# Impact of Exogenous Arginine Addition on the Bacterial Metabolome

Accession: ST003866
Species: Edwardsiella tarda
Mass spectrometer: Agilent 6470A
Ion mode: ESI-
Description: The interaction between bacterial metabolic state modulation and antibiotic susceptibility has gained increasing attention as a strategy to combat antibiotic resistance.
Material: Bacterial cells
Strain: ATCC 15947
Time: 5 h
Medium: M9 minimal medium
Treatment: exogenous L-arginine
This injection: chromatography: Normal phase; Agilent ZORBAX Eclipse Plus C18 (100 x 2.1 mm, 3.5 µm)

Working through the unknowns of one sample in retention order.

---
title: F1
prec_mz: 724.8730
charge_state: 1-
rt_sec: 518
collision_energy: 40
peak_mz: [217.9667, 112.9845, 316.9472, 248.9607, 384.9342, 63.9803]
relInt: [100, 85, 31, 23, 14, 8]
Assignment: Reads as salt cluster ion (C11H7O18F6Na8-). This scan alone may not settle the call. (p = 0.85)

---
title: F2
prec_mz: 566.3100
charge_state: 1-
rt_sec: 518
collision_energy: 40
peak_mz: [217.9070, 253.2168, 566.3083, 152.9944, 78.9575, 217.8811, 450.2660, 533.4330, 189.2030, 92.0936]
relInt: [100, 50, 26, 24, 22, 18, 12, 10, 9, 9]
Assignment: Ion formula probably C26H49NO10P-. This ion alone may not settle the call.

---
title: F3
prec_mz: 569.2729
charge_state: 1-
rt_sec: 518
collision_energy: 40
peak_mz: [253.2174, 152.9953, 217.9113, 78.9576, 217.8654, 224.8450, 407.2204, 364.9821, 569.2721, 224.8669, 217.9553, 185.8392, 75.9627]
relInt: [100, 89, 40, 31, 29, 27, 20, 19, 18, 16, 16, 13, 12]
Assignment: Probably LPI 16:1, C25H47O12P, as [M-H]-. (p = 0.74) The spectrum may be mixed.
Peaks:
  78.9576: O3P-
  152.9953: C3H6O5P-
  253.2174: C16H29O2-
  407.2204: C19H36O7P-
  569.2721: C25H46O12P- (precursor)

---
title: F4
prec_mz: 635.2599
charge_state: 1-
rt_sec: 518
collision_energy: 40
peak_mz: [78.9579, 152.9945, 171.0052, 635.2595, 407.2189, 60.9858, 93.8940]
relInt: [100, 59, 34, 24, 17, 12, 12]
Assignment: Candidate ion formulas, none certain: C32H44O11P- (score 0.31, explains 90%). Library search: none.

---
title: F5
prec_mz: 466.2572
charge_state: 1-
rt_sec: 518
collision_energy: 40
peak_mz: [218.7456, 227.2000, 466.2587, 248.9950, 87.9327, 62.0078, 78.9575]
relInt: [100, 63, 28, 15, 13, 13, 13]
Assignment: Ion formula probably C21H41NO8P-. This scan alone may not settle the call. Some main peaks are unassigned, so the spectrum may be mixed.

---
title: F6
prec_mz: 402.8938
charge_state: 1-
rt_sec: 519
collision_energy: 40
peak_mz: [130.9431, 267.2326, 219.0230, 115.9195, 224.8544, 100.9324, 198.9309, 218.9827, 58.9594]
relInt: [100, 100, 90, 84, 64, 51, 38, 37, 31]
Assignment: Likely inorganic or metal-containing ion. (p = 0.80) The spectrum may be mixed.

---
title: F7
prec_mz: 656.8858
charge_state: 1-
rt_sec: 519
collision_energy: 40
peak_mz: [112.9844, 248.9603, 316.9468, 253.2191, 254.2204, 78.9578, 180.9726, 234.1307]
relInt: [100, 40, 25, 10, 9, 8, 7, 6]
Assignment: Likely inorganic or metal-containing ion. (p = 0.80)

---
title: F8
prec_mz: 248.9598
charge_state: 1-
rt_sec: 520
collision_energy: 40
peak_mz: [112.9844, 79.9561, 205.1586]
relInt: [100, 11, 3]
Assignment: Ion formula probably C10H2O6P-. May be an in-source fragment. Some main peaks are unassigned, so the spectrum may be mixed.

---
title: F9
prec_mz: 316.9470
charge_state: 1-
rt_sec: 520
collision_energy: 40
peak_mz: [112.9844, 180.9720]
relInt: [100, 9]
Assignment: Reads as salt cluster ion (C5HO6F6Na2-). (p = 0.95)

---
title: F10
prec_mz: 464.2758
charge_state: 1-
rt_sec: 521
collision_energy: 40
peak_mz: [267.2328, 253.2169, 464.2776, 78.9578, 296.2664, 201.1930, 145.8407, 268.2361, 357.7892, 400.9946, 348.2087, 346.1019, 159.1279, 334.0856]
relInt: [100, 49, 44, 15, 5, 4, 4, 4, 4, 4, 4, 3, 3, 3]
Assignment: Tentatively the lipid LPE 17:1 (C22H44NO7P, [M-H]-). (p = 0.55).
Peaks:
  78.9578: O3P-
  253.2169: C16H29O2-
  267.2328: C17H31O2-
  464.2776: C22H43NO7P- (precursor)

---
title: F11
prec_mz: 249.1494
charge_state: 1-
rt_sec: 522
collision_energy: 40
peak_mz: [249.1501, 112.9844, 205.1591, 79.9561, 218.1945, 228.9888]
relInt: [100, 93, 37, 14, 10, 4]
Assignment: The ion is C12H25O3S-. This scan alone may not settle the call. The spectrum may be mixed.

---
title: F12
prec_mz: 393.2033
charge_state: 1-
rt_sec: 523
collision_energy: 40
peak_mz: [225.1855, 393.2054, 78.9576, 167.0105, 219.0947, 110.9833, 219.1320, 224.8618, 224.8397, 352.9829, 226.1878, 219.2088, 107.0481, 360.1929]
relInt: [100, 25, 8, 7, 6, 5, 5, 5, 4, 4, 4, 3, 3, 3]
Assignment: Likely formula C18H35O7P ([M-H]-, ion C18H34O7P-). Likely class: Glycerophospholipids. (p = 0.80).
Peaks:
  78.9576: O3P-
  110.9833: CH4O4P-
  167.0105: C4H8O5P-
  225.1855: C14H25O2-
  393.2054: C18H34O7P- (precursor)
Chance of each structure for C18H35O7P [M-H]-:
  0.11 CCCCC=CCCCCCCCC(=O)OCC(O)COP(=O)(O)OC (in silico)
  0.07 CCCCC=CCCCCCCCC(=O)OC(CO)COP(=O)(O)OC (in silico)
  0.82 none of these

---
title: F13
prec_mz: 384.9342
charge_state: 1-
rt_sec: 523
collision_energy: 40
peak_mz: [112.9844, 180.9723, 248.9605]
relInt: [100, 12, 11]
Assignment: Reads as salt cluster ion (C6O6F9Na2-). (p = 0.96)

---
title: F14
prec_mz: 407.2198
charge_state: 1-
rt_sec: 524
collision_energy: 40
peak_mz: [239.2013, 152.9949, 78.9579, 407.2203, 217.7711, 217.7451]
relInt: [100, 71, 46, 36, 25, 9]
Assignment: Tentatively the lipid LPA 16:1 (C19H37O7P, [M-H]-). (p = 0.58).
Peaks:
  78.9579: O3P-
  152.9949: C3H6O5P-
  239.2013: C15H27O2-
  407.2203: C19H36O7P- (precursor)

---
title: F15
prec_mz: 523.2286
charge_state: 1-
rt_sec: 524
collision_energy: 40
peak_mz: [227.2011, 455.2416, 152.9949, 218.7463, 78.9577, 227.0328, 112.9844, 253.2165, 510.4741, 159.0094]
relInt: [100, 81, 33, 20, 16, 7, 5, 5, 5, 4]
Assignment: Tentatively the lipid LPG 14:0 (C20H41O9P, [M-H+HCOONa]-). This ion alone may not settle the call. (p = 0.84).
Peaks:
  78.9577: O3P-
  112.9844: C2H2NaO4-
  227.2011: C14H27O2-
  253.2165: C16H29O2-

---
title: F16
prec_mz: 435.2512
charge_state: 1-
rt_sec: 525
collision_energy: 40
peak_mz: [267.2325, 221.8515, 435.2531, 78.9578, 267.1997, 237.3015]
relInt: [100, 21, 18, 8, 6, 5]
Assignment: Probably LPA 18:1, C21H41O7P, as [M-H]-. This scan alone may not settle the call. (p = 0.88).
Peaks:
  78.9578: O3P-
  267.2325: C17H31O2-
  435.2531: C21H40O7P- (precursor)

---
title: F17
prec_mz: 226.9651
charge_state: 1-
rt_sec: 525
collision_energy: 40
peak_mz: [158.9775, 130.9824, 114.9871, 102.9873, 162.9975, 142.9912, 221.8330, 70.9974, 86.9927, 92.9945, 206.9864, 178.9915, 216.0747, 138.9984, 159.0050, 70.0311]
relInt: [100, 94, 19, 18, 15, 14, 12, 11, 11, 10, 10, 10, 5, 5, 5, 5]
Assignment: Likely inorganic or metal-containing ion. This scan alone may not settle the call. (p = 0.78) The spectrum may be mixed.

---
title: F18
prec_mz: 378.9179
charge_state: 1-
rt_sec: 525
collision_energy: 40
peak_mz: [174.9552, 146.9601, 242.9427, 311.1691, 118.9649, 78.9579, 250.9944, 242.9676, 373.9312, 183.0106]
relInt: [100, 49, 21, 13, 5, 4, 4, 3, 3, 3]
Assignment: Likely inorganic or metal-containing ion. (p = 0.80)

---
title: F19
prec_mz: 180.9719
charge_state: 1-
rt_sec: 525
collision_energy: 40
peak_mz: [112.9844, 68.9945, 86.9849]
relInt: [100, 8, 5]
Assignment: Likely inorganic or metal-containing ion. (p = 0.80)
